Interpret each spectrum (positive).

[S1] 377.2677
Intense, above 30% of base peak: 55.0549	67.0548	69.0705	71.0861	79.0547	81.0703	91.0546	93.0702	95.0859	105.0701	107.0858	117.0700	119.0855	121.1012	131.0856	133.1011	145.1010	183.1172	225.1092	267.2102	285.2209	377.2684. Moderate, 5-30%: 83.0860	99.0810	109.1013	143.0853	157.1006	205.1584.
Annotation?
Likely the lipid MG 20:5 (C23H36O4, [M+H]+). Observed at 178 s.
Peaks: 377.2684: precursor; 285.2209: C20H29O+ (loss of C3H8O3); 267.2102: C20H27+; 205.1584: C14H21O+; 183.1172: C14H15+; 157.1006: C12H13+; 145.1010: C11H13+; 143.0853: C11H11+; 133.1011: C10H13+; 131.0856: C10H11+; 119.0855: C9H11+; 117.0700: C9H9+; 109.1013: C8H13+; 107.0858: C8H11+; 105.0701: C8H9+; 99.0810: C6H11O+; 95.0859: C7H11+; 93.0702: C7H9+; 91.0546: C7H7+; 83.0860: C6H11+; 81.0703: C6H9+; 79.0547: C6H7+; 71.0861: C5H11+; 69.0705: C5H9+; 67.0548: C5H7+; 55.0549: C4H7+

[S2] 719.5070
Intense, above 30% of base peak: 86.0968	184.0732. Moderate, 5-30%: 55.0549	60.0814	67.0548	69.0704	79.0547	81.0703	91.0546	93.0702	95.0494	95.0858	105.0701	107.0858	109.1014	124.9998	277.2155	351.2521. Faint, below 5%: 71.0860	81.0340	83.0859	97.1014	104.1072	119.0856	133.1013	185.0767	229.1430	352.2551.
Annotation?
By mass alone: 109.1014 C8H13+, 107.0858 C8H11+, 105.0701 C8H9+, 95.0858 C7H11+, 95.0494 C6H7O+, 93.0702 C7H9+, 91.0546 C7H7+, 86.0968 C5H12N+, 81.0703 C6H9+, 79.0547 C6H7+, 69.0704 C5H9+, 67.0548 C5H7+, 60.0814 C3H10N+, 55.0549 C4H7+. Observed at 177 s.

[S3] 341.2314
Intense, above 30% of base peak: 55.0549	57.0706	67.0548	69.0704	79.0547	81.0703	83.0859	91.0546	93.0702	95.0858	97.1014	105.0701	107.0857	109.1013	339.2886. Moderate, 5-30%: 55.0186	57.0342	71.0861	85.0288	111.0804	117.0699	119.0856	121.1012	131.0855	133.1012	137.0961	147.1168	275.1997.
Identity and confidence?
C19H33O5+; most likely C19H32O5 as [M+H]+. No structure assigned. Observed at 178 s.
Peaks: 147.1168: C11H15+; 137.0961: C9H13O+; 133.1012: C10H13+; 131.0855: C10H11+; 119.0856: C9H11+; 117.0699: C9H9+; 111.0804: C7H11O+; 109.1013: C8H13+; 107.0857: C8H11+; 105.0701: C8H9+; 97.1014: C7H13+; 95.0858: C7H11+; 93.0702: C7H9+; 91.0546: C7H7+; 85.0288: C4H5O2+; 83.0859: C6H11+; 81.0703: C6H9+; 79.0547: C6H7+; 71.0861: C5H11+; 69.0704: C5H9+; 67.0548: C5H7+; 57.0706: C4H9+; 57.0342: C3H5O+; 55.0549: C4H7+; 55.0186: C3H3O+

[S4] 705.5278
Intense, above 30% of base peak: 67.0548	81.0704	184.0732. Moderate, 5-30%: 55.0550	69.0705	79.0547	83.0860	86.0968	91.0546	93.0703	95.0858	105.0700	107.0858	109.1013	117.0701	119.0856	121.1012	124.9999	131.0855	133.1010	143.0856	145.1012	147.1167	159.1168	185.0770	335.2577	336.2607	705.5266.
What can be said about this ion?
By mass alone: 159.1168 C12H15+, 147.1167 C11H15+, 145.1012 C11H13+, 143.0856 C11H11+, 133.1010 C10H13+, 131.0855 C10H11+, 119.0856 C9H11+, 117.0701 C9H9+, 109.1013 C8H13+, 107.0858 C8H11+, 105.0700 C8H9+, 95.0858 C7H11+, 93.0703 C7H9+, 91.0546 C7H7+, 86.0968 C5H12N+, 83.0860 C6H11+, 81.0704 C6H9+, 79.0547 C6H7+, 69.0705 C5H9+, 67.0548 C5H7+, 55.0550 C4H7+. Observed at 174 s.

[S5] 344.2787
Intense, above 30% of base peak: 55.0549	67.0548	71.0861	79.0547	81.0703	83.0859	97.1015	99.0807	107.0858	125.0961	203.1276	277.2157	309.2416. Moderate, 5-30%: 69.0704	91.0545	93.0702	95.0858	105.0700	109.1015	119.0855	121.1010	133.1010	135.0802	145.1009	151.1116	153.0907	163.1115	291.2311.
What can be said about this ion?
C19H38NO4+; most likely C19H34O4 as [M+NH4]+. No structure assigned. Class: Fatty Acyls. Observed at 178 s.
Peaks: 277.2157: C18H29O2+ (loss of CH9NO2); 203.1276: C10H19O4+; 163.1115: C11H15O+; 153.0907: C9H13O2+; 151.1116: C10H15O+; 145.1009: C11H13+; 135.0802: C9H11O+; 133.1010: C10H13+; 125.0961: C8H13O+; 119.0855: C9H11+; 109.1015: C8H13+; 107.0858: C8H11+; 105.0700: C8H9+; 99.0807: C6H11O+; 97.1015: C7H13+; 95.0858: C7H11+; 93.0702: C7H9+; 91.0545: C7H7+; 83.0859: C6H11+; 81.0703: C6H9+; 79.0547: C6H7+; 71.0861: C5H11+; 69.0704: C5H9+; 67.0548: C5H7+; 55.0549: C4H7+

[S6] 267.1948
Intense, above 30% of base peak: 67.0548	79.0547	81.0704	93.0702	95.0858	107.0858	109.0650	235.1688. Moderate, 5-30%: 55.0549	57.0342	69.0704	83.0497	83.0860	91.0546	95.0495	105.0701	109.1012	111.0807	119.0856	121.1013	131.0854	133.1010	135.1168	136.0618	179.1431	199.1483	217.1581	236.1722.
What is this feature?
Tentatively the lipid FA 15:3;O methyl ester (C16H26O3, [M+H]+). Observed at 180 s.
Peaks: 235.1688: C15H23O2+ (loss of CH4O); 199.1483: C15H19+ (loss of CH8O3); 179.1431: C12H19O+ (loss of C4H8O2); 135.1168: C10H15+; 133.1010: C10H13+; 131.0854: C10H11+; 119.0856: C9H11+; 111.0807: C7H11O+; 109.1012: C8H13+; 109.0650: C7H9O+; 107.0858: C8H11+; 105.0701: C8H9+; 95.0858: C7H11+; 95.0495: C6H7O+; 93.0702: C7H9+; 91.0546: C7H7+; 83.0860: C6H11+; 83.0497: C5H7O+; 81.0704: C6H9+; 79.0547: C6H7+; 69.0704: C5H9+; 67.0548: C5H7+; 57.0342: C3H5O+; 55.0549: C4H7+

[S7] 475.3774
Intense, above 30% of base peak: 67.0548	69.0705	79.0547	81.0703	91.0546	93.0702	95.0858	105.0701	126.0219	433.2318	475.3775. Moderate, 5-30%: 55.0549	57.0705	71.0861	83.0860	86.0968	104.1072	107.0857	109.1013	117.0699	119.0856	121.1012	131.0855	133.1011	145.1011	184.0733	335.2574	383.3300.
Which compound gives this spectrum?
By mass alone: 145.1011 C11H13+, 133.1011 C10H13+, 131.0855 C10H11+, 119.0856 C9H11+, 117.0699 C9H9+, 109.1013 C8H13+, 107.0857 C8H11+, 105.0701 C8H9+, 104.1072 C5H14NO+, 95.0858 C7H11+, 93.0702 C7H9+, 91.0546 C7H7+, 86.0968 C5H12N+, 83.0860 C6H11+, 81.0703 C6H9+, 79.0547 C6H7+, 71.0861 C5H11+, 69.0705 C5H9+, 67.0548 C5H7+, 57.0705 C4H9+, 55.0549 C4H7+. Observed at 176 s.

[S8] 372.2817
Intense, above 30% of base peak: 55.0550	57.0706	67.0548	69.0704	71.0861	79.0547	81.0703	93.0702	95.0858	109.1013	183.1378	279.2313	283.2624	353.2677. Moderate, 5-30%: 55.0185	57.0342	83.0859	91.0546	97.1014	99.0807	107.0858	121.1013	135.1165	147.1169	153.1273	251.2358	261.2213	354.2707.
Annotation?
By mass alone: 147.1169 C11H15+, 135.1165 C10H15+, 109.1013 C8H13+, 107.0858 C8H11+, 99.0807 C6H11O+, 97.1014 C7H13+, 95.0858 C7H11+, 93.0702 C7H9+, 91.0546 C7H7+, 83.0859 C6H11+, 81.0703 C6H9+, 79.0547 C6H7+, 71.0861 C5H11+, 69.0704 C5H9+, 67.0548 C5H7+, 57.0706 C4H9+, 57.0342 C3H5O+, 55.0550 C4H7+, 55.0185 C3H3O+. Observed at 180 s.

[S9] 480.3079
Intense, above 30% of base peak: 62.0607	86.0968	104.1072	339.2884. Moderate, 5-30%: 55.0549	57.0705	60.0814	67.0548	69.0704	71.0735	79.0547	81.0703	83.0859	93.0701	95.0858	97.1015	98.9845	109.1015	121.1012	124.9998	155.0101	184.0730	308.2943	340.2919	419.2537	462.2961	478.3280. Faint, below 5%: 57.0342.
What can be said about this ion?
The ion is C23H47NO7P+. Observed at 176 s.
Peaks: 308.2943: C20H38NO+; 184.0730: C5H15NO4P+; 155.0101: C3H8O5P+; 124.9998: C2H6O4P+; 109.1015: C8H13+; 104.1072: C5H14NO+; 98.9845: H4O4P+; 97.1015: C7H13+; 95.0858: C7H11+; 93.0701: C7H9+; 86.0968: C5H12N+; 83.0859: C6H11+; 81.0703: C6H9+; 79.0547: C6H7+; 69.0704: C5H9+; 67.0548: C5H7+; 62.0607: C2H8NO+; 60.0814: C3H10N+; 57.0705: C4H9+; 57.0342: C3H5O+; 55.0549: C4H7+

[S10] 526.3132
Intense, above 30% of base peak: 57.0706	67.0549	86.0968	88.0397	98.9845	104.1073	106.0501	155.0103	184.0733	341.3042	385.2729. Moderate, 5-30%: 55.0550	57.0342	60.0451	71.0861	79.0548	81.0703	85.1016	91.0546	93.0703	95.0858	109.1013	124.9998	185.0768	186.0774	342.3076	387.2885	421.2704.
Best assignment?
Tentatively the lipid LPS 18:0 (C24H48NO9P, [M+H]+). A better scan would help confirm this. Observed at 176 s.
Peaks: 421.2704: C21H42O6P+; 385.2729: C18H42O6P+; 341.3042: C21H41O3+; 184.0733: C5H15NO4P+; 155.0103: C3H8O5P+; 124.9998: C2H6O4P+; 109.1013: C8H13+; 106.0501: C3H8NO3+; 104.1073: C5H14NO+; 98.9845: H4O4P+; 95.0858: C7H11+; 93.0703: C7H9+; 91.0546: C7H7+; 88.0397: C3H6NO2+; 86.0968: C5H12N+; 85.1016: C6H13+; 81.0703: C6H9+; 79.0548: C6H7+; 71.0861: C5H11+; 67.0549: C5H7+; 60.0451: C2H6NO+; 57.0706: C4H9+; 57.0342: C3H5O+; 55.0550: C4H7+

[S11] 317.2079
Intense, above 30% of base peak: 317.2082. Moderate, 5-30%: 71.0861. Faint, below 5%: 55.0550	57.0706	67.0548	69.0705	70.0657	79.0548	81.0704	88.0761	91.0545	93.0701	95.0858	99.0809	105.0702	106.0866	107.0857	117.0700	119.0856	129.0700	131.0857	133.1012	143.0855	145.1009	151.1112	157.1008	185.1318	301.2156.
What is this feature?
By mass alone: 133.1012 C10H13+, 119.0856 C9H11+, 117.0700 C9H9+, 107.0857 C8H11+, 106.0866 C4H12NO2+, 105.0702 C8H9+, 99.0809 C6H11O+, 95.0858 C7H11+, 93.0701 C7H9+, 91.0545 C7H7+, 88.0761 C4H10NO+, 81.0704 C6H9+, 79.0548 C6H7+, 71.0861 C5H11+, 70.0657 C4H8N+, 69.0705 C5H9+, 67.0548 C5H7+, 57.0706 C4H9+, 55.0550 C4H7+. Candidate ion formulas, none certain: C15H29N2O5+, score 0.08. Observed at 180 s.

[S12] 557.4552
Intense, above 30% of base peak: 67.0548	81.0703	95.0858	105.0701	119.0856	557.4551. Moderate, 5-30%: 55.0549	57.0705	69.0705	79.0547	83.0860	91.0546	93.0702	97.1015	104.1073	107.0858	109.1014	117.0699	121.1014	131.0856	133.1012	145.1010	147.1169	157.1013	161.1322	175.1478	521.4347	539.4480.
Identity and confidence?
Precursor loses H2O to 539.4480, 2 H2O to 521.4347. By mass alone: 161.1322 C12H17+, 157.1013 C12H13+, 147.1169 C11H15+, 145.1010 C11H13+, 133.1012 C10H13+, 131.0856 C10H11+, 119.0856 C9H11+, 117.0699 C9H9+, 109.1014 C8H13+, 107.0858 C8H11+, 105.0701 C8H9+, 104.1073 C5H14NO+, 97.1015 C7H13+, 95.0858 C7H11+, 93.0702 C7H9+, 91.0546 C7H7+, 83.0860 C6H11+, 81.0703 C6H9+, 79.0547 C6H7+, 69.0705 C5H9+, 67.0548 C5H7+, 57.0705 C4H9+, 55.0549 C4H7+. Observed at 180 s.

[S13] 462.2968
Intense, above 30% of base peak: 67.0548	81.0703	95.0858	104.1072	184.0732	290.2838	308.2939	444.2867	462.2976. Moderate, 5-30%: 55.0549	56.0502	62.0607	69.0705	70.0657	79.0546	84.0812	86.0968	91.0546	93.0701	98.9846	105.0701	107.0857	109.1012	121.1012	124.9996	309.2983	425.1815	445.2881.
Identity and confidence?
Ion formula probably C23H45NO6P+. Another ion of the same compound would help confirm this. Observed at 176 s.
Peaks: 462.2976: precursor; 444.2867: C23H43NO5P+ (loss of H2O); 290.2838: C20H36N+; 184.0732: C5H15NO4P+; 124.9996: C2H6O4P+; 109.1012: C8H13+; 107.0857: C8H11+; 105.0701: C8H9+; 104.1072: C5H14NO+; 98.9846: H4O4P+; 95.0858: C7H11+; 93.0701: C7H9+; 91.0546: C7H7+; 86.0968: C5H12N+; 84.0812: C5H10N+; 81.0703: C6H9+; 79.0546: C6H7+; 70.0657: C4H8N+; 69.0705: C5H9+; 67.0548: C5H7+; 62.0607: C2H8NO+; 56.0502: C3H6N+; 55.0549: C4H7+

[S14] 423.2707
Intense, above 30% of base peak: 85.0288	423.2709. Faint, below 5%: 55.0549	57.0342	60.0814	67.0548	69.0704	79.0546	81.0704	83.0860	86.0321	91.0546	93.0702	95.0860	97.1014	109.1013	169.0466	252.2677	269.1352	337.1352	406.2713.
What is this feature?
By mass alone: 85.0288 C4H5O2+, 81.0704 C6H9+, 69.0704 C5H9+, 67.0548 C5H7+, 60.0814 C3H10N+, 55.0549 C4H7+. Observed at 174 s.

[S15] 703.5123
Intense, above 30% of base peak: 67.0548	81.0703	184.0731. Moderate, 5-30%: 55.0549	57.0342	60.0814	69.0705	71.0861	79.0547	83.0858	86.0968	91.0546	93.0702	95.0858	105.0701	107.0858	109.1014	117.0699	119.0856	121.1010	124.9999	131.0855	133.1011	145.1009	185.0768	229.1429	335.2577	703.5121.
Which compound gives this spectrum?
By mass alone: 145.1009 C11H13+, 133.1011 C10H13+, 131.0855 C10H11+, 119.0856 C9H11+, 117.0699 C9H9+, 109.1014 C8H13+, 107.0858 C8H11+, 105.0701 C8H9+, 95.0858 C7H11+, 93.0702 C7H9+, 91.0546 C7H7+, 86.0968 C5H12N+, 83.0858 C6H11+, 81.0703 C6H9+, 79.0547 C6H7+, 71.0861 C5H11+, 69.0705 C5H9+, 67.0548 C5H7+, 60.0814 C3H10N+, 57.0342 C3H5O+, 55.0549 C4H7+. Observed at 175 s.

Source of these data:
Sample origin: Mus musculus
Instrument: Q Exactive Plus
Time: 17 days after infection
Method: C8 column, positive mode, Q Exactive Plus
Strain: C3H/HeJ
Material: oesophagus
Treatment: infected, benznidazole
Health: acute Chagas disease
Project: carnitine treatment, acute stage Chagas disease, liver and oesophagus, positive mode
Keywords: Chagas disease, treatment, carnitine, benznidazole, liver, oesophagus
